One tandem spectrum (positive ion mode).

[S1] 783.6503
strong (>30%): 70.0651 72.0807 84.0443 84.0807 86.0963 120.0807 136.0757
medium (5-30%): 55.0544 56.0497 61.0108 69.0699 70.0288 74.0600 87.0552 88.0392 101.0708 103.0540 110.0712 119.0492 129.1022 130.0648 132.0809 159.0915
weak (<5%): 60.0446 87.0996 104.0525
By mass alone: 159.0915 C10H11N2+, 136.0757 C8H10NO+, 132.0809 C9H10N+, 130.0648 C9H8N+, 110.0712 C5H8N3+, 103.0540 C8H7+, 101.0708 C4H9N2O+, 88.0392 C3H6NO2+, 87.0552 C3H7N2O+, 86.0963 C5H12N+, 84.0807 C5H10N+, 84.0443 C4H6NO+, 74.0600 C3H8NO+, 72.0807 C4H10N+, 70.0651 C4H8N+, 70.0288 C3H4NO+, 69.0699 C5H9+, 56.0497 C3H6N+, 55.0544 C4H7+. Observed at 304 s.

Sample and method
Source: Mus musculus
Mass spectrometer: Q Exactive
Study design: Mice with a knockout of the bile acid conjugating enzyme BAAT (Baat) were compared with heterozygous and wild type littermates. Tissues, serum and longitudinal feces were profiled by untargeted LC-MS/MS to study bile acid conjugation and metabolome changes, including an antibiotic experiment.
This injection: material: liver; genotype: Baat knockout; extract: 70% methanol
Title: BAAT knockout mouse metabolome
MassIVE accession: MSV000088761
